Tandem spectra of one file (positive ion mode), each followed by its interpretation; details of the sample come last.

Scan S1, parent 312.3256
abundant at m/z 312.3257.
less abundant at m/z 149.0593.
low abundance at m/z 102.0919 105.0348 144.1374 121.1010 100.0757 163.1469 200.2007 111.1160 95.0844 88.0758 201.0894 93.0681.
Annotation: Ion C20H42NO+, likely [M+H]+ of C20H41NO; structure open. This scan alone may not settle the call. (p = 0.86). It comes off at 9.2 min.
Fragment ions: 88.0758: C4H10NO+ | 95.0844: C7H11+ | 100.0757: C5H10NO+ | 102.0919: C5H12NO+ | 111.1160: C8H15+ | 121.1010: C9H13+ | 144.1374: C8H18NO+ | 163.1469: C12H19+ | 200.2007: C12H26NO+ | 312.3257: C20H42NO+ (precursor)
Chance of each structure for C20H41NO [M+H]+: Icosanamide, CCCCCCCCCCCCCCCCCCCC(N)=O 0.12 | none of these 0.88

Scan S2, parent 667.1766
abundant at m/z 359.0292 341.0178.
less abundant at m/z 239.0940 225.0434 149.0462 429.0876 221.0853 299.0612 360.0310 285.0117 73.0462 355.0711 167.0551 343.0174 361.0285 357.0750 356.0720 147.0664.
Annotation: Reads as siloxane background ion. (p = 0.95). It comes off at 9.5 min.

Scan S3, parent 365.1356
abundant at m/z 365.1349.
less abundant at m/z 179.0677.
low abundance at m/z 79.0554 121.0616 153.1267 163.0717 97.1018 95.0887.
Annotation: Best ion formula, uncertain: C20H22NaO5+. (p = 0.65). It comes off at 10.7 min.
Fragment ions: 79.0554: C6H7+ | 97.1018: C7H13+ | 121.0616: C6H10NaO+ | 163.0717: C8H12NaO2+ | 179.0677: C8H12NaO3+ | 365.1349: C20H22NaO5+ (precursor)
Chance of each structure for C20H22O5 [M+Na]+: COc1ccc(CCC(=O)c2cc(CCC(=O)O)ccc2OC)cc1 0.11 | none of these 0.89

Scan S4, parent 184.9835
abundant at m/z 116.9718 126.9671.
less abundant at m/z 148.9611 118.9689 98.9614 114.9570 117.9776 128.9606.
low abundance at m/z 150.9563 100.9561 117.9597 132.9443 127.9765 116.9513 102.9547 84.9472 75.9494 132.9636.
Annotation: Reads as inorganic or metal-containing ion. (p = 0.80). It comes off at 11.1 min.

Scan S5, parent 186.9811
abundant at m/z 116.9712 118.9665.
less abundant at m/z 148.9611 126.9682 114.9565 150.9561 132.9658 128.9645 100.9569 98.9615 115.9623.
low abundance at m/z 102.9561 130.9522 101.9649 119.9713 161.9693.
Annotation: Reads as inorganic or metal-containing ion. (p = 0.80). It comes off at 11.3 min.

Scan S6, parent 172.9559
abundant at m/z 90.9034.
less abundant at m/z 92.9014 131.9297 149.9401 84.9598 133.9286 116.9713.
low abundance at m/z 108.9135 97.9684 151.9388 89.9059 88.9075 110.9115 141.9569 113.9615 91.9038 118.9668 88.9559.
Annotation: Reads as inorganic or metal-containing ion. (p = 0.80). It comes off at 12.2 min.

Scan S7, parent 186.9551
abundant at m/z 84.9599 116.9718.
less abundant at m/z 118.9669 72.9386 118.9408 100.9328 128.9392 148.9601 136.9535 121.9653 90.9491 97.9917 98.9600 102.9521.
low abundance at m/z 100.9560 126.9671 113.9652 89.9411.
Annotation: Reads as inorganic or metal-containing ion. (p = 0.80). It comes off at 12.4 min.

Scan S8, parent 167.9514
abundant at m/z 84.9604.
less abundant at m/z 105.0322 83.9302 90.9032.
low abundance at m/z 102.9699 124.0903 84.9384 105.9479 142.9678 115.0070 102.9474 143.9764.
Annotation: Reads as inorganic or metal-containing ion. (p = 0.80). It comes off at 12.4 min.

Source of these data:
Acquired on: maXis
Run type: blank
Title: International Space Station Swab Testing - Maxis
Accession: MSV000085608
